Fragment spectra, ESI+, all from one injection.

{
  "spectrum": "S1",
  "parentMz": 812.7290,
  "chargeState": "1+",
  "data": {"79.0541": [13, "C6H7+"], "81.0700": [100, "C6H9+"], "83.0855": [11, "C6H11+"], "93.0701": [25, "C7H9+"], "95.0856": [67, "C7H11+"], "105.0702": [14, "C8H9+"], "107.0856": [33, "C8H11+"], "109.1014": [46, "C8H13+"], "119.0858": [14, "C9H11+"], "121.1013": 41, "123.1171": [23, "C9H15+"], "133.1011": [11, "C10H13+"], "135.1170": [24, "C10H15+"], "137.1327": [16, "C10H17+"], "147.1171": [15, "C11H15+"], "149.1328": [30, "C11H17+"], "159.1171": [11, "C12H15+"], "161.1328": [13, "C12H17+"], "163.1484": [14, "C12H19+"], "175.1486": [12, "C13H19+"], "203.1786": 10, "213.1687": 14}
}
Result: Tentative composition C56H94NO2+. (p = 0.55). Eluted at 595 s. Collision energy 30.

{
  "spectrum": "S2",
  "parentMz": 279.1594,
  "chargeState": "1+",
  "data": {"149.0235": [100, "C8H5O3+"], "205.0859": 2}
}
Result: [M+H]+ of C16H22O4; a weak lead is Dibutyl phthalate, CCCCOC(=O)c1ccccc1C(=O)OCCCC or something close to it. (p = 0.63). Eluted at 595 s. Collision energy 30.
Ranked candidates for C16H22O4 [M+H]+: Dibutyl phthalate, CCCCOC(=O)c1ccccc1C(=O)OCCCC 0.48 | Diisobutyl phthalate, CC(C)COC(=O)c1ccccc1C(=O)OCC(C)C 0.07 | Octyl hydrogen phthalate, CCCCCCCCOC(=O)c1ccccc1C(=O)O 0.06 | other 0.39

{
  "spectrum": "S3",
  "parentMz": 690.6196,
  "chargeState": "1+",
  "data": {"81.0700": [15, "C6H9+"], "83.0856": [23, "C6H11+"], "95.0856": [21, "C7H11+"], "97.1014": [13, "C7H13+"], "107.0857": [11, "C8H11+"], "109.1014": [22, "C8H13+"], "121.1013": 13, "123.1171": [11, "C9H15+"], "135.1169": [20, "C10H15+"], "147.1169": [38, "C11H15+"], "149.1330": [16, "C11H17+"], "159.1169": [22, "C12H15+"], "161.1326": [34, "C12H17+"], "163.1485": [12, "C12H19+"], "173.1324": [12, "C13H17+"], "175.1482": [19, "C13H19+"], "187.1477": [10, "C14H19+"], "201.1639": [10, "C15H21+"], "255.2108": [13, "C19H27+"], "257.2266": [13, "C19H29+"], "297.2581": [38, "C22H33+"], "395.3676": [100, "C29H47+"]}
}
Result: C47H80NO2+; most likely C47H76O2 as [M+NH4]+. No structure assigned. Likely class: Steroids and steroid derivatives. (p = 0.94). Eluted at 596 s. Collision energy 30.
Ranked candidates for C47H76O2 [M+NH4]+: CCCCCC=CCC=CCC=CCCCCC(=O)OC1CCC2(C)C(=CCC3C2CCC2(C)C(C(C)C=CC(CC)C(C)C)CCC32)C1 0.16 | other 0.84

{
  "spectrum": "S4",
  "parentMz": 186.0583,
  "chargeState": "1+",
  "data": {"93.0575": [1, "C6H7N+•"], "106.0653": [6, "C7H8N+ (loss of CH4O2S)"], "168.0479": [2, "C8H10NOS+ (loss of H2O)"], "186.0583": [100, "C8H12NO2S+ precursor"]}
}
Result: Tentative composition C8H12NO2S+. This spectrum alone may not be enough to confirm it. (p = 0.73). Eluted at 596 s. Collision energy 30.

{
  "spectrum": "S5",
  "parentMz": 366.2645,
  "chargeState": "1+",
  "data": {"88.1122": [100, "C5H14N+"], "215.2222": 2}
}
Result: Tentative composition C21H36NO4+. (p = 0.81). Eluted at 597 s. Collision energy 30.

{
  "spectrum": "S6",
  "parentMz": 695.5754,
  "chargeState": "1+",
  "data": {"81.0701": [1, "C6H9+"], "95.0854": [1, "C7H11+"], "109.1012": [1, "C8H13+"], "135.1172": 1, "147.1171": [1, "C11H15+"], "159.1169": [1, "C12H15+"], "161.1326": [2, "C12H17+"], "173.8845": 1, "173.9030": 1, "175.1482": 1, "299.1986": [1, "C18H28NaO2+"], "301.2140": [18, "C18H30NaO2+"], "395.3700": 1, "597.4842": 1, "695.5746": [100, "C47H76NaO2+ precursor"]}
}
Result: Likely SE 29:2/18:3, CCC=CCC=CCC=CCCCCCCCC(=O)OC1CCC2(C)C(=CCC3C2CCC2(C)C(C(C)C=CC(CC)C(C)C)CCC32)C1 or a close isomer (C47H76O2, [M+Na]+). (p = 0.87). Eluted at 597 s. Collision energy 30.
Ranked candidates for C47H76O2 [M+Na]+: SE 29:2/18:3, CCC=CCC=CCC=CCCCCCCCC(=O)OC1CCC2(C)C(=CCC3C2CCC2(C)C(C(C)C=CC(CC)C(C)C)CCC32)C1 0.37 | other 0.63

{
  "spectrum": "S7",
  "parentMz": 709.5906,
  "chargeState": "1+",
  "data": {"81.0699": [1, "C6H9+"], "93.0698": 1, "95.0857": [2, "C7H11+"], "107.0859": [1, "C8H11+"], "109.1014": [2, "C8H13+"], "119.0854": 1, "121.1015": 1, "123.1169": [1, "C9H15+"], "135.1167": [1, "C10H15+"], "147.1167": [1, "C11H15+"], "149.1325": [2, "C11H17+"], "161.1320": 1, "163.1479": 1, "189.1642": 1, "191.1803": 1, "203.1794": [1, "C15H23+"], "301.2141": [22, "C18H30NaO2+"], "709.5901": [100, "C48H78NaO2+ precursor"]}
}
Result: C48H78NaO2+; most likely C48H78O2 as [M+Na]+. No structure assigned. This ion alone may not settle the call. (p = 0.85). Eluted at 598 s. Collision energy 30.

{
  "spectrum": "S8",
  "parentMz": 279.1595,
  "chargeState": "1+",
  "data": {"149.0235": [100, "C8H5O3+"]}
}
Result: [M+H]+ of C16H22O4; a weak lead is Dibutyl phthalate, CCCCOC(=O)c1ccccc1C(=O)OCCCC or something close to it. (p = 0.63). Eluted at 598 s. Collision energy 30.
Ranked candidates for C16H22O4 [M+H]+: Dibutyl phthalate, CCCCOC(=O)c1ccccc1C(=O)OCCCC 0.48 | Diisobutyl phthalate, CC(C)COC(=O)c1ccccc1C(=O)OCC(C)C 0.07 | Octyl hydrogen phthalate, CCCCCCCCOC(=O)c1ccccc1C(=O)O 0.06 | other 0.39

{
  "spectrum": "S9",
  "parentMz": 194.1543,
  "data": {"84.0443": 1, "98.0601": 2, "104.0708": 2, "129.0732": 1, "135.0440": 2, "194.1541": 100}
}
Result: Tentative composition C12H20NO+. This spectrum alone may not be enough to confirm it. Eluted at 598 s. Collision energy 30.

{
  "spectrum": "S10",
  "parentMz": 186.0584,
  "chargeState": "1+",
  "data": {"93.0576": [1, "C6H7N+•"], "106.0652": [6, "C7H8N+ (loss of CH4O2S)"], "168.0480": [2, "C8H10NOS+ (loss of H2O)"], "186.0582": [100, "C8H12NO2S+ precursor"]}
}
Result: Tentative composition C8H12NO2S+. This spectrum alone may not be enough to confirm it. (p = 0.82). Eluted at 599 s. Collision energy 30.

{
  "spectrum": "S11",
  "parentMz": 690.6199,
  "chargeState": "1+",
  "data": {"81.0698": [23, "C6H9+"], "83.0856": [21, "C6H11+"], "95.0853": [18, "C7H11+"], "97.1012": [10, "C7H13+"], "109.1014": [25, "C8H13+"], "121.1013": 13, "135.1166": [13, "C10H15+"], "137.1326": [10, "C10H17+"], "147.1168": [30, "C11H15+"], "149.1319": [11, "C11H17+"], "159.1167": [29, "C12H15+"], "161.1324": [35, "C12H17+"], "163.1477": [11, "C12H19+"], "173.1325": [13, "C13H17+"], "175.1475": [18, "C13H19+"], "187.1483": [12, "C14H19+"], "215.1799": [10, "C16H23+"], "255.2097": 11, "257.2254": 11, "297.2573": [32, "C22H33+"], "395.3677": [100, "C29H47+"], "397.3831": [41, "C29H49+"]}
}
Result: C47H80NO2+; most likely C47H76O2 as [M+NH4]+. No structure assigned. (p = 0.94). Eluted at 599 s. Collision energy 30.
Ranked candidates for C47H76O2 [M+NH4]+: CCCCCC=CCC=CCC=CCCCCC(=O)OC1CCC2(C)C(=CCC3C2CCC2(C)C(C(C)C=CC(CC)C(C)C)CCC32)C1 0.16 | other 0.84

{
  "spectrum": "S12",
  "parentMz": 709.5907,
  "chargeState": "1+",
  "data": {"81.0701": 1, "95.0857": [1, "C7H11+"], "107.0854": [1, "C8H11+"], "109.1011": [1, "C8H13+"], "135.1171": 1, "149.1327": [1, "C11H17+"], "203.1794": [1, "C15H23+"], "301.2141": [14, "C18H30NaO2+"], "709.5904": [100, "C48H78NaO2+ precursor"]}
}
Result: C48H78NaO2+; most likely C48H78O2 as [M+Na]+. No structure assigned. This ion alone may not settle the call. (p = 0.85). Eluted at 600 s. Collision energy 30.

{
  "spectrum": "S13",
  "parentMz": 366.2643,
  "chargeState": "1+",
  "data": {"88.0756": [4, "C4H10NO+"], "88.1122": [100, "C5H14N+"]}
}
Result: Tentative composition C21H36NO4+. (p = 0.78). Eluted at 602 s. Collision energy 30.

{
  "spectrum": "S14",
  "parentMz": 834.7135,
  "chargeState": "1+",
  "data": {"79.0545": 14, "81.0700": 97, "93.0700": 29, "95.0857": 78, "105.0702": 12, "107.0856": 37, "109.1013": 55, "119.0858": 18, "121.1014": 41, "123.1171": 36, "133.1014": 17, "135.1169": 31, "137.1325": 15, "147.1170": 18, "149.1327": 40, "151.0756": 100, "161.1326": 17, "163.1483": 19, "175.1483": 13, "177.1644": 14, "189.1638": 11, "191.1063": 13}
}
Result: Fragments with one fitting formula: 163.1483 C12H19+, 161.1326 C12H17+, 151.0756 C9H11O2+, 149.1327 C11H17+, 147.1170 C11H15+, 137.1325 C10H17+, 135.1169 C10H15+, 133.1014 C10H13+, 123.1171 C9H15+, 119.0858 C9H11+, 109.1013 C8H13+, 107.0856 C8H11+, 105.0702 C8H9+, 95.0857 C7H11+, 93.0700 C7H9+, 81.0700 C6H9+, 79.0545 C6H7+. No confident formula. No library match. Eluted at 602 s. Collision energy 30.

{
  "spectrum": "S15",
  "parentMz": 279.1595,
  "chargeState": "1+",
  "data": {"149.0235": [100, "C8H5O3+"]}
}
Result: [M+H]+ of C16H22O4; a weak lead is Dibutyl phthalate, CCCCOC(=O)c1ccccc1C(=O)OCCCC or something close to it. Likely class: Benzene and substituted derivatives. (p = 0.61). Eluted at 603 s. Collision energy 30.
Ranked candidates for C16H22O4 [M+H]+: Dibutyl phthalate, CCCCOC(=O)c1ccccc1C(=O)OCCCC 0.47 | Diisobutyl phthalate, CC(C)COC(=O)c1ccccc1C(=O)OCC(C)C 0.05 | Octyl hydrogen phthalate, CCCCCCCCOC(=O)c1ccccc1C(=O)O 0.05 | other 0.43

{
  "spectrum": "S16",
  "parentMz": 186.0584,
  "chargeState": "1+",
  "data": {"93.0573": [1, "C6H7N+•"], "106.0653": [6, "C7H8N+ (loss of CH4O2S)"], "168.0476": [2, "C8H10NOS+ (loss of H2O)"], "186.0583": [100, "C8H12NO2S+ precursor"]}
}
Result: Tentative composition C8H12NO2S+. This spectrum alone may not be enough to confirm it. (p = 0.82). Eluted at 604 s. Collision energy 30.

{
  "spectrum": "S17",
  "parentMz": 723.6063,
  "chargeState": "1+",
  "data": {"81.0702": [1, "C6H9+"], "93.0702": 1, "95.0857": [2, "C7H11+"], "107.0856": [1, "C8H11+"], "109.1012": [1, "C8H13+"], "121.1015": 1, "123.1170": [1, "C9H15+"], "135.1168": [1, "C10H15+"], "149.1332": [1, "C11H17+"], "163.1486": [1, "C12H19+"], "180.8923": 1, "203.1805": 1, "301.2141": [17, "C18H30NaO2+"], "723.6057": [100, "C49H80NaO2+ precursor"]}
}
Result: C49H80NaO2+; most likely C49H80O2 as [M+Na]+. No structure assigned. (p = 0.86). Eluted at 605 s. Collision energy 30.

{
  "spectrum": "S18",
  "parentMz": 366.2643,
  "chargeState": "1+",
  "data": {"88.1122": [100, "C5H14N+"], "219.1452": 3}
}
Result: Tentative composition C21H36NO4+. (p = 0.77). Eluted at 606 s. Collision energy 30.

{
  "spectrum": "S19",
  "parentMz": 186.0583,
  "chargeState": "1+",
  "data": {"93.0573": [1, "C6H7N+•"], "106.0653": [6, "C7H8N+ (loss of CH4O2S)"], "168.0476": [2, "C8H10NOS+ (loss of H2O)"], "186.0582": [100, "C8H12NO2S+ precursor"]}
}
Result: Tentative composition C8H12NO2S+. This spectrum alone may not be enough to confirm it. (p = 0.73). Eluted at 606 s. Collision energy 30.

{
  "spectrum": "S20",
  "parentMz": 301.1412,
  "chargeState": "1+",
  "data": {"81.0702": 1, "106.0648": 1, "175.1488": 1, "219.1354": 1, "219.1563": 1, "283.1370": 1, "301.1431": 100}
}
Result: The ion is C16H22NaO4+. A better scan would help confirm this. Eluted at 608 s. Collision energy 30.

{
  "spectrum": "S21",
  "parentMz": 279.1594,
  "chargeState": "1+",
  "data": {"149.0235": [100, "C8H5O3+"], "205.0863": 3}
}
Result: [M+H]+ of C16H22O4; a weak lead is Dibutyl phthalate, CCCCOC(=O)c1ccccc1C(=O)OCCCC or something close to it. Likely class: Benzene and substituted derivatives. (p = 0.61). Eluted at 608 s. Collision energy 30.
Ranked candidates for C16H22O4 [M+H]+: Dibutyl phthalate, CCCCOC(=O)c1ccccc1C(=O)OCCCC 0.47 | Diisobutyl phthalate, CC(C)COC(=O)c1ccccc1C(=O)OCC(C)C 0.06 | Octyl hydrogen phthalate, CCCCCCCCOC(=O)c1ccccc1C(=O)O 0.05 | other 0.42

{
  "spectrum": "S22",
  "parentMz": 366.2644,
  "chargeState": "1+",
  "data": {"88.1121": [100, "C5H14N+"]}
}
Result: Tentative composition C21H36NO4+. (p = 0.52). Eluted at 609 s. Collision energy 30.

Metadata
Sample origin: Arabidopsis thaliana
Instrument: Thermo Q Exactive HF hybrid Orbitrap
Material: plant tissue
Method: lipidomics, CSH C18, positive mode
Project: Arabidopsis Nit1 knockout metabolomics
